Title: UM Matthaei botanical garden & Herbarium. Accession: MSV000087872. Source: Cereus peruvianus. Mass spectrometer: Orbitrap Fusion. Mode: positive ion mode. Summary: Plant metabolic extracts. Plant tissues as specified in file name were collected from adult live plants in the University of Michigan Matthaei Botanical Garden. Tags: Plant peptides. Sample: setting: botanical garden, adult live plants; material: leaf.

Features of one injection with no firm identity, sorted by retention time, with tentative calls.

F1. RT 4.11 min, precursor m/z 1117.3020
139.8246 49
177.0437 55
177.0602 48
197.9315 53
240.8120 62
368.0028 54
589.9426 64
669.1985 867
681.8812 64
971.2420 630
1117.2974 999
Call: Best ion formula, uncertain: C49H58NaO28+. (p = 0.63).
Peak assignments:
  m/z 1117.2974 C49H58NaO28+ precursor
  m/z 971.2420 C43H48NaO24+
Ranked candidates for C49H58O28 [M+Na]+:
  COc1cc(C=CC(=O)OCC2OC(Oc3cc(O)c4c(=O)c(OC5OC(COC6OC(C)C(O)C(O)C6O)C(OC6OC(CO)C(O)C(O)C6O)C(O)C5O)c(-c5ccc(O)cc5)oc4c3)C(O)C(O)C2O)ccc1O, p=20%
  COc1cc(C=CC(=O)OC2C(OC3C(Oc4cc(O)c5c(=O)c(OC6OC(COC7OC(C)C(O)C(O)C7O)C(O)C(O)C6O)c(-c6ccc(O)cc6)oc5c4)OC(CO)C(O)C3O)OC(CO)C(O)C2O)ccc1O, p=7%
  COc1cc(C=CC(=O)OC2C(O)C(CO)OC(Oc3cc(O)c4c(=O)c(OC5OC(COC6OC(C)C(O)C(O)C6O)C(OC6OC(CO)C(O)C(O)C6O)C(O)C5O)c(-c5ccc(O)cc5)oc4c3)C2O)ccc1O, p=4%
  not listed, p=69%

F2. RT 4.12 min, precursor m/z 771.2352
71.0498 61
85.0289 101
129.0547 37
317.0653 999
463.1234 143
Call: [M+H]+ of C34H42O20; a weak lead is COc1cc(-c2oc3cc(OC4OC(COC5OC(C)C(O)C(O)C5O)C(O)C(O)C4O)cc(O)c3c(=O)c2OC2OC(C)C(O)C(O)C2O)ccc1O or something close to it. Class: Flavonoids. (p = 0.52).
Peak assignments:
  m/z 463.1234 C22H23O11+
  m/z 317.0653 C16H13O7+
  m/z 85.0289 C4H5O2+
  m/z 71.0498 C4H7O+

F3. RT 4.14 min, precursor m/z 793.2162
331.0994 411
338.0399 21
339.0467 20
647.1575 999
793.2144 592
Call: Likely formula C34H42O20 ([M+Na]+, ion C34H42NaO20+). (p = 0.72).
Peak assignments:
  m/z 793.2144 C34H42NaO20+ precursor
  m/z 647.1575 C28H32NaO16+
  m/z 331.0994 C12H20NaO9+
Ranked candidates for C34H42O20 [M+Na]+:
  COc1cc(-c2oc3cc(OC4OC(C)C(O)C(O)C4O)cc(O)c3c(=O)c2OC2OC(COC3OC(C)C(O)C(O)C3O)C(O)C(O)C2O)ccc1O, p=13%
  COc1cc(-c2oc3cc(OC4OC(COC5OC(C)C(O)C(O)C5O)C(O)C(O)C4O)cc(O)c3c(=O)c2OC2OC(C)C(O)C(O)C2O)ccc1O, p=5%
  COc1c(OC2OC(C)C(O)C(O)C2O)cc2oc(-c3ccc(O)cc3)c(OC3OC(COC4OC(C)C(O)C(O)C4O)C(O)C(O)C3O)c(=O)c2c1O, p=4%
  not listed, p=78%

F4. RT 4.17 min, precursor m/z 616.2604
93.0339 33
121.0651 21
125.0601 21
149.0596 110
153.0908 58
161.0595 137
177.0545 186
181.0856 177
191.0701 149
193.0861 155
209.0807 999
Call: [M+NH4]+ of C28H38O14; a weak lead is COc1cc(C=CCO)cc(OC)c1OC(CO)C(O)c1cc(OC)c(OC2OC(CO)C(O)C(O)C2O)c(OC)c1 or something close to it. (p = 0.52).
Peak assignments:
  m/z 209.0807 C11H13O4+
  m/z 193.0861 C11H13O3+
  m/z 191.0701 C11H11O3+
  m/z 181.0856 C10H13O3+
  m/z 177.0545 C10H9O3+
  m/z 161.0595 C10H9O2+
  m/z 153.0908 C9H13O2+
  m/z 149.0596 C9H9O2+
Ranked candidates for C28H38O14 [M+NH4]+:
  COc1cc(C=CCO)cc(OC)c1OC(CO)C(O)c1cc(OC)c(OC2OC(CO)C(O)C(O)C2O)c(OC)c1, p=11%
  COc1cc(C(O)C(COC2OC(CO)C(O)C(O)C2O)Oc2c(OC)cc(C=CCO)cc2OC)cc(OC)c1O, p=9%
  COc1cc(C(O)C(CO)Oc2c(OC)cc(C=CCOC3OC(CO)C(O)C(O)C3O)cc2OC)cc(OC)c1O, p=4%
  COc1cc(C(O)C(COC2C(O)OC(CO)C(O)C2O)Oc2c(OC)cc(C=CCO)cc2OC)cc(OC)c1O, p=3%
  not listed, p=73%

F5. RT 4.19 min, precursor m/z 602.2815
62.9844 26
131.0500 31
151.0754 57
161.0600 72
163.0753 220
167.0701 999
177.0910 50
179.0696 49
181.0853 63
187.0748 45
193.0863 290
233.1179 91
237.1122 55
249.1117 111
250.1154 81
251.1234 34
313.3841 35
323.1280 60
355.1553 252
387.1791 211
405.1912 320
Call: [M+NH4]+ of C28H40O13; a weak lead is COc1cc(CC(CO)C(COC2OC(CO)C(O)C(O)C2O)Cc2cc(OC)c(O)c(OC)c2)cc(OC)c1O or something close to it. Class: Lignan glycosides. (p = 0.51).
Peak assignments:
  m/z 405.1912 C22H29O7+
  m/z 323.1280 C20H19O4+
  m/z 249.1117 C14H17O4+
  m/z 237.1122 C13H17O4+
  m/z 233.1179 C14H17O3+
  m/z 193.0863 C11H13O3+
  m/z 187.0748 C12H11O2+
  m/z 181.0853 C10H13O3+
  m/z 179.0696 C10H11O3+
  m/z 177.0910 C11H13O2+
  m/z 167.0701 C9H11O3+
  m/z 163.0753 C10H11O2+
  m/z 161.0600 C10H9O2+
  m/z 151.0754 C9H11O2+
Ranked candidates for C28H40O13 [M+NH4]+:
  COc1cc(CC(CO)C(COC2OC(CO)C(O)C(O)C2O)Cc2cc(OC)c(O)c(OC)c2)cc(OC)c1O, p=23%
  COCC(Cc1cc(OC)c(O)c(OC)c1)C(COC1OC(CO)C(O)C(O)C1O)Cc1cc(O)c(O)c(OC)c1, p=4%
  COc1cc(CC(CO)C(CO)Cc2cc(OC)c(OC3OC(CO)C(O)C(O)C3O)c(OC)c2)cc(OC)c1O, p=3%
  not listed, p=70%

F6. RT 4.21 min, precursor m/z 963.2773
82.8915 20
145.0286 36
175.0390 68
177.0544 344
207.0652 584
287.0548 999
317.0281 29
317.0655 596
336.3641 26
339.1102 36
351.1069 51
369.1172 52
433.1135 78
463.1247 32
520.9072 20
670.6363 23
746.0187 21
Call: [M+H]+ of C44H50O24; a weak lead is COc1cc(C=CC(=O)OCC2OC(OC3C(Oc4c(-c5ccc(O)c(OC)c5)oc5cc(OC6OC(C)C(O)C(O)C6O)cc(O)c5c4=O)OC(CO)C(O)C3O)C(O)C(O)C2O)ccc1O or something close to it. (p = 0.52).
Peak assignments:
  m/z 433.1135 C21H21O10+
  m/z 369.1172 C17H21O9+
  m/z 351.1069 C17H19O8+
  m/z 317.0655 C16H13O7+
  m/z 287.0548 C15H11O6+
  m/z 207.0652 C11H11O4+
  m/z 177.0544 C10H9O3+
  m/z 175.0390 C10H7O3+
Ranked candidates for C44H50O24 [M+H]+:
  COc1cc(C=CC(=O)OCC2OC(OC3C(Oc4c(-c5ccc(O)c(OC)c5)oc5cc(O)cc(O)c5c4=O)OC(COC4OC(C)C(O)C(O)C4O)C(O)C3O)C(O)C(O)C2O)ccc1O, p=7%
  COc1cc(C=CC(=O)OCC2OC(OC3C(Oc4c(-c5ccc(O)c(OC)c5)oc5cc(OC6OC(C)C(O)C(O)C6O)cc(O)c5c4=O)OC(CO)C(O)C3O)C(O)C(O)C2O)ccc1O, p=5%
  COc1cc(C=CC(=O)OCC2OC(Oc3cc(O)c4c(=O)c(OC5OC(COC6OC(C)C(O)C(O)C6O)C(O)C(O)C5O)c(-c5ccc(O)c(OC)c5)oc4c3)C(O)C(O)C2O)ccc1O (in silico), p=4%
  not listed, p=84%

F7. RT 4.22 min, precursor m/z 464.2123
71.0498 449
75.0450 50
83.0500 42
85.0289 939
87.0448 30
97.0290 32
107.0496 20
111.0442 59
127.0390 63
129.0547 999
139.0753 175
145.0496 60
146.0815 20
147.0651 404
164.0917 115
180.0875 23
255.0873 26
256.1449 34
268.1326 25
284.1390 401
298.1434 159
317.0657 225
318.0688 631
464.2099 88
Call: [M+NH4]+ of C20H30O11; a weak lead is CC1OC(OCC2OC(OCCc3ccc(O)cc3)C(O)C(O)C2O)C(O)C(O)C1O or something close to it. (p = 0.50).
Peak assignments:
  m/z 464.2099 C20H34NO11+ precursor
  m/z 298.1434 C18H20NO3+
  m/z 164.0917 C6H14NO4+
  m/z 147.0651 C6H11O4+
  m/z 145.0496 C6H9O4+
  m/z 139.0753 C8H11O2+
  m/z 129.0547 C6H9O3+
  m/z 127.0390 C6H7O3+
  m/z 111.0442 C6H7O2+
  m/z 85.0289 C4H5O2+
  m/z 83.0500 C5H7O+
  m/z 75.0450 C3H7O2+
  m/z 71.0498 C4H7O+
Ranked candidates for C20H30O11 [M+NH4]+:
  crosatoside B, CC1OC(OC2C(OCCc3ccc(O)cc3)OC(CO)C(O)C2O)C(O)C(O)C1O, p=8%
  CC1OC(OCC2OC(Oc3ccc(CCO)cc3)C(O)C(O)C2O)C(O)C(O)C1O, p=7%
  CC1OC(OCC2OC(OCCc3ccc(O)cc3)C(O)C(O)C2O)C(O)C(O)C1O, p=5%
  not listed, p=80%

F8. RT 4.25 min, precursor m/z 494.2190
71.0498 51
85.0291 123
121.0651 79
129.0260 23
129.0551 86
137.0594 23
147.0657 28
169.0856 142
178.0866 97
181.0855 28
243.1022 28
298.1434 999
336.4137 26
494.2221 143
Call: Small ions: 129.0551 C6H9O3+, 121.0651 C8H9O+, 85.0291 C4H5O2+, 71.0498 C4H7O+. Ranked ion formulas (unconfirmed): C28H32NO7+ (84% of fragment height). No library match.

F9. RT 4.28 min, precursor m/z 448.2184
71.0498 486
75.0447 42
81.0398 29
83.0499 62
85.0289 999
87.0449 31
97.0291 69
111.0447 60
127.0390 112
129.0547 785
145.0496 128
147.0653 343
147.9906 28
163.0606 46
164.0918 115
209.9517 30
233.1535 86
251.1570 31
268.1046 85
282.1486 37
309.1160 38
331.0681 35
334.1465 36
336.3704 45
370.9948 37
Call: [M+NH4]+ of C20H30O10; a weak lead is CC1OC(OC2C(O)C(CO)OC(OCCc3ccccc3)C2O)C(O)C(O)C1O or something close to it. (p = 0.52).
Peak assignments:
  m/z 233.1535 C15H21O2+
  m/z 164.0918 C6H14NO4+
  m/z 163.0606 C6H11O5+
  m/z 147.0653 C6H11O4+
  m/z 145.0496 C6H9O4+
  m/z 129.0547 C6H9O3+
  m/z 127.0390 C6H7O3+
  m/z 111.0447 C6H7O2+
  m/z 97.0291 C5H5O2+
  m/z 85.0289 C4H5O2+
  m/z 83.0499 C5H7O+
  m/z 75.0447 C3H7O2+
  m/z 71.0498 C4H7O+
Ranked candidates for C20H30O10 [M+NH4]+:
  2-Phenylethyl D-rutinoside, CC1OC(OCC2OC(OCCc3ccccc3)C(O)C(O)C2O)C(O)C(O)C1O, p=30%
  CC1OC(OC2C(O)C(CO)OC(OCCc3ccccc3)C2O)C(O)C(O)C1O, p=5%
  CC1OC(OC2C(OCCc3ccccc3)OC(CO)C(O)C2O)C(O)C(O)C1O, p=4%
  not listed, p=61%

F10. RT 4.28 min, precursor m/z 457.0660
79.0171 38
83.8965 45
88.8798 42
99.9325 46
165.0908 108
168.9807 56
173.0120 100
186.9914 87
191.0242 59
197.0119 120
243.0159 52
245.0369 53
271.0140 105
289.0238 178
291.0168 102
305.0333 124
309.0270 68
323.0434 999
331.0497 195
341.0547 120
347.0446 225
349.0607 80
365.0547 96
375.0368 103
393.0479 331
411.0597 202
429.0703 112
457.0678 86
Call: Likely metal adduct ion. (p = 0.74)

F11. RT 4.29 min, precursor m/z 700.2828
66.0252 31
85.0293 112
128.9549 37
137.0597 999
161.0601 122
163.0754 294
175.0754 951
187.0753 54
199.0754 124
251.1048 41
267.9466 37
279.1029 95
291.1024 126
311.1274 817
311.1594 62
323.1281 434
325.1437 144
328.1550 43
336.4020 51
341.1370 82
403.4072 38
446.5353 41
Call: [M+NH4]+ of C32H42O16; a weak lead is COc1cc(C2Oc3c(OC)cc(C=CCOC4OC(CO)C(O)C(O)C4O)cc3C2CO)ccc1OC1OC(CO)C(O)C(O)C1O or something close to it. (p = 0.53).
Peak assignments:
  m/z 341.1370 C20H21O5+
  m/z 328.1550 C19H22NO4+
  m/z 325.1437 C20H21O4+
  m/z 323.1281 C20H19O4+
  m/z 311.1274 C19H19O4+
  m/z 291.1024 C19H15O3+
  m/z 279.1029 C18H15O3+
  m/z 199.0754 C13H11O2+
  m/z 187.0753 C12H11O2+
  m/z 175.0754 C11H11O2+
  m/z 163.0754 C10H11O2+
  m/z 161.0601 C10H9O2+
  m/z 137.0597 C8H9O2+
  m/z 85.0293 C4H5O2+

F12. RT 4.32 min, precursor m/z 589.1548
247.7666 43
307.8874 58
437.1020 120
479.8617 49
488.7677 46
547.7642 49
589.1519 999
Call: Best ion formula, uncertain: C26H30NaO14+. This scan alone may not settle the call.

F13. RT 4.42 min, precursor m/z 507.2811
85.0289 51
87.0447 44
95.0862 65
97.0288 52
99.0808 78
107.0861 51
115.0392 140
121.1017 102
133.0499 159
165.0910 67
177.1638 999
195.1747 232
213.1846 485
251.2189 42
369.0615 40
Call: Likely formula C24H42O11 ([M+H]+, ion C24H43O11+). (p = 0.85).
Peak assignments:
  m/z 213.1846 C13H25O2+
  m/z 195.1747 C13H23O+
  m/z 177.1638 C13H21+
  m/z 165.0910 C10H13O2+
  m/z 133.0499 C5H9O4+
  m/z 121.1017 C9H13+
  m/z 115.0392 C5H7O3+
  m/z 107.0861 C8H11+
  m/z 99.0808 C6H11O+
  m/z 97.0288 C5H5O2+
  m/z 95.0862 C7H11+
  m/z 87.0447 C4H7O2+
  m/z 85.0289 C4H5O2+

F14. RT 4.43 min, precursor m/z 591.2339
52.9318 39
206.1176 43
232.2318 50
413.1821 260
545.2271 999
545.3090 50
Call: Mass differences fit CH2O2 to 545.2271. Ranked ion formulas (unconfirmed): C32H35N2O9+ (73% of fragment height). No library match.

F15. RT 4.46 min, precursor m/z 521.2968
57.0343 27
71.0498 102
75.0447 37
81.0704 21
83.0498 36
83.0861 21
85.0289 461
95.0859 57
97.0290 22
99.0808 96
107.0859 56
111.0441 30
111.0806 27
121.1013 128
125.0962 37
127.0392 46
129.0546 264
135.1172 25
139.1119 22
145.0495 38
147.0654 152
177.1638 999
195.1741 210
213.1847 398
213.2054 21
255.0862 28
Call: Best ion formula, uncertain: C25H45O11+. (p = 0.79).
Peak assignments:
  m/z 213.1847 C13H25O2+
  m/z 195.1741 C13H23O+
  m/z 177.1638 C13H21+
  m/z 147.0654 C6H11O4+
  m/z 129.0546 C6H9O3+
  m/z 127.0392 C6H7O3+
  m/z 121.1013 C9H13+
  m/z 107.0859 C8H11+
  m/z 99.0808 C6H11O+
  m/z 95.0859 C7H11+
  m/z 85.0289 C4H5O2+
  m/z 71.0498 C4H7O+

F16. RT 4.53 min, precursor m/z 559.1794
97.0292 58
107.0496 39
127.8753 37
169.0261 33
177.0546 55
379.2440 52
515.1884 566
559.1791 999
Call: Best ion formula, uncertain: C26H32NaO12+. (p = 0.86).
Peak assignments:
  m/z 559.1791 C26H32NaO12+ precursor
  m/z 515.1884 C25H32NaO10+ (loss of CO2)
  m/z 177.0546 C10H9O3+
  m/z 169.0261 C9H6NaO2+
  m/z 107.0496 C7H7O+
  m/z 97.0292 C5H5O2+

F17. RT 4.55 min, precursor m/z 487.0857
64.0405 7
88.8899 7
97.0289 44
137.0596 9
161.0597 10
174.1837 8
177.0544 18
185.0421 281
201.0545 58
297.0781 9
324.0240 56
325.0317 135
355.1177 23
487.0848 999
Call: [M+Na]+ of C21H20O12; a weak lead is Hyperoside, O=c1c(OC2OC(CO)C(O)C(O)C2O)c(-c2ccc(O)c(O)c2)oc2cc(O)cc(O)c12 or something close to it. (p = 0.63).
Peak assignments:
  m/z 487.0848 C21H20NaO12+ precursor
  m/z 325.0317 C15H10NaO7+
  m/z 324.0240 C15H9NaO7+•
  m/z 201.0545 C12H9O3+
  m/z 185.0421 C6H10NaO5+
  m/z 177.0544 C10H9O3+
  m/z 97.0289 C5H5O2+
Ranked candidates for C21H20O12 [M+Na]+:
  Hyperoside, O=c1c(OC2OC(CO)C(O)C(O)C2O)c(-c2ccc(O)c(O)c2)oc2cc(O)cc(O)c12, p=63%
  Isoquercitroside, O=c1c(OC2OC(C(O)CO)C(O)C2O)c(-c2ccc(O)c(O)c2)oc2cc(O)cc(O)c12, p=8%
  not listed, p=29%

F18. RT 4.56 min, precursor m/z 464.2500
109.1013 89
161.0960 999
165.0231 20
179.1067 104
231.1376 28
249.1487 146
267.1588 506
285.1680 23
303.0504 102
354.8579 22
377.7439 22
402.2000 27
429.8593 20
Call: Best ion formula, uncertain: C21H38NO10+. This scan alone may not settle the call. (p = 0.70).
Peak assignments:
  m/z 267.1588 C15H23O4+
  m/z 249.1487 C15H21O3+
  m/z 179.1067 C11H15O2+
  m/z 161.0960 C11H13O+
  m/z 109.1013 C8H13+

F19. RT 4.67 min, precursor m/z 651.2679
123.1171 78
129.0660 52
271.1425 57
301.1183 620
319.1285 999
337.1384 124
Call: Best ion formula, uncertain: C33H39N4O10+. This scan alone may not settle the call. (p = 0.72).
Peak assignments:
  m/z 337.1384 C16H21N2O6+
  m/z 319.1285 C16H19N2O5+
  m/z 301.1183 C16H17N2O4+
  m/z 129.0660 C5H9N2O2+
  m/z 123.1171 C9H15+
